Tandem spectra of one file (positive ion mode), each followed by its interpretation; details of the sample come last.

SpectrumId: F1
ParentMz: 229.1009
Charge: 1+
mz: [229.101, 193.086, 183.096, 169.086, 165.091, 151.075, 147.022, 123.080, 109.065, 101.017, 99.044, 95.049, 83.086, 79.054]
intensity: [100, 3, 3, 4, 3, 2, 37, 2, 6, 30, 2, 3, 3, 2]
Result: By mass alone: 165.091 C10H13O2+, 123.080 C8H11O+, 109.065 C7H9O+, 99.044 C5H7O2+, 95.049 C6H7O+, 83.086 C6H11+, 79.054 C6H7+. Formula: undetermined. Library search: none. RT = 206 s

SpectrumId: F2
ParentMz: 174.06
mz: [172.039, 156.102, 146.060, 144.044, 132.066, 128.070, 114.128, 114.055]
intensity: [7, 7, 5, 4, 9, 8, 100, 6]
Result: By mass alone: 128.070 C6H10NO2+, 114.055 C5H8NO2+. Formula: undetermined. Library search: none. RT = 207 s

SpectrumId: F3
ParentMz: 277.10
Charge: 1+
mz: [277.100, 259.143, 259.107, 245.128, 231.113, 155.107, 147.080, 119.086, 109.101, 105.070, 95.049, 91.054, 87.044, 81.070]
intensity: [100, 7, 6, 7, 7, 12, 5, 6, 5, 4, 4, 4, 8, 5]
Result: By mass alone: 119.086 C9H11+, 109.101 C8H13+, 105.070 C8H9+, 95.049 C6H7O+, 91.054 C7H7+, 87.044 C4H7O2+, 81.070 C6H9+. Often a marker: 91.054 (benzyl or tropylium); isomers are possible. Formula: undetermined. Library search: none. RT = 217 s

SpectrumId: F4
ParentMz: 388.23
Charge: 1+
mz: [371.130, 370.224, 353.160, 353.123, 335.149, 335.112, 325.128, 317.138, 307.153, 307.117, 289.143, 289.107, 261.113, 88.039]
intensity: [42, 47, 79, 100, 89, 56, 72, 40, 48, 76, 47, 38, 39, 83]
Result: By mass alone: 88.039 C3H6NO2+. Formula: undetermined. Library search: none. RT = 287 s

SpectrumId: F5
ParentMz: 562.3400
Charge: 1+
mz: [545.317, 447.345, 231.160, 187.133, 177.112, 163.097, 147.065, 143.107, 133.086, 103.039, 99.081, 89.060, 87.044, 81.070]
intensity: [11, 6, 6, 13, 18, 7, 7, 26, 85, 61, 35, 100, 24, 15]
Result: By mass alone: 163.097 C7H15O4+, 147.065 C6H11O4+, 143.107 C8H15O2+, 133.086 C6H13O3+, 103.039 C4H7O3+, 99.081 C6H11O+, 89.060 C4H9O2+, 87.044 C4H7O2+, 81.070 C6H9+. Often a marker: 133.086 (polyethylene glycol unit), 89.060 (polyethylene glycol unit); isomers are possible. Formula: undetermined. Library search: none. RT = 324 s

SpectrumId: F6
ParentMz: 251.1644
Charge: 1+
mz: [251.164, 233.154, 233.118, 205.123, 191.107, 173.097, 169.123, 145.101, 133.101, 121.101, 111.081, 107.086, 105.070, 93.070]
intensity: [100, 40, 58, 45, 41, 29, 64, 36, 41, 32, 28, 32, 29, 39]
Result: By mass alone: 169.123 C10H17O2+, 145.101 C11H13+, 133.101 C10H13+, 121.101 C9H13+, 111.081 C7H11O+, 107.086 C8H11+, 105.070 C8H9+, 93.070 C7H9+. Formula: undetermined. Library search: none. RT = 385 s

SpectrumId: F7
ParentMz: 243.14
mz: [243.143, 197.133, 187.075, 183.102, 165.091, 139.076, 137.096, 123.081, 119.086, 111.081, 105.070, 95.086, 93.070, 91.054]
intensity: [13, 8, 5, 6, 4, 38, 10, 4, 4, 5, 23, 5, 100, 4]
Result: By mass alone: 139.076 C8H11O2+, 137.096 C9H13O+, 111.081 C7H11O+, 105.070 C8H9+, 95.086 C7H11+, 93.070 C7H9+. Formula: undetermined. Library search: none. RT = 408 s

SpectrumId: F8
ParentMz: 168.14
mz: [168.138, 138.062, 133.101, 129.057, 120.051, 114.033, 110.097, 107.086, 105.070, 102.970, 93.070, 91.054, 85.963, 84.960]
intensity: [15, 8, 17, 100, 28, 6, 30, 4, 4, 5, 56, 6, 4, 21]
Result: By mass alone: 110.097 C7H12N+, 93.070 C7H9+. Formula: undetermined. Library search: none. RT = 476 s

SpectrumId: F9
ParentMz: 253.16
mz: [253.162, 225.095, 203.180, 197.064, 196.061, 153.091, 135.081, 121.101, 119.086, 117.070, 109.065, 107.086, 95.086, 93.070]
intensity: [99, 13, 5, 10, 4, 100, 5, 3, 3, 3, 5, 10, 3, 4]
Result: By mass alone: 135.081 C9H11O+, 109.065 C7H9O+, 107.086 C8H11+. Formula: undetermined. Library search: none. RT = 538 s

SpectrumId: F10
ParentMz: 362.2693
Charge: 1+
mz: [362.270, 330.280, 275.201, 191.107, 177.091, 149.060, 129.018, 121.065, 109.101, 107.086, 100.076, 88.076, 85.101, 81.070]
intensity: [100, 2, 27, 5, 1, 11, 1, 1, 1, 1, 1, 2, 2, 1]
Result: By mass alone: 88.076 C4H10NO+, 85.101 C6H13+. Formula: undetermined. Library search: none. RT = 553 s

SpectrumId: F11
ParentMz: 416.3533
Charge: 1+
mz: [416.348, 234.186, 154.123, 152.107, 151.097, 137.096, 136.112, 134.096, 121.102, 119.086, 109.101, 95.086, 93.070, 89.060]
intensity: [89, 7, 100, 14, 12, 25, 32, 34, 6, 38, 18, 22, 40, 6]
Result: By mass alone: 154.123 C9H16NO+, 152.107 C9H14NO+, 151.097 C6H15O4+, 137.096 C9H13O+, 136.112 C9H14N+, 134.096 C9H12N+, 121.102 C9H13+, 119.086 C9H11+, 109.101 C8H13+, 95.086 C7H11+, 93.070 C7H9+, 89.060 C4H9O2+. Formula: undetermined. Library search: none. RT = 705 s

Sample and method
Source given for the study: environmental samples
MS platform: Q Exactive
Study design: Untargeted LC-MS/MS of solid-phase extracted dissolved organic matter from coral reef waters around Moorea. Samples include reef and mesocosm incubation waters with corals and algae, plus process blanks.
Extract: solid-phase extraction (PPL)
Setting: coral reef, Moorea
Material: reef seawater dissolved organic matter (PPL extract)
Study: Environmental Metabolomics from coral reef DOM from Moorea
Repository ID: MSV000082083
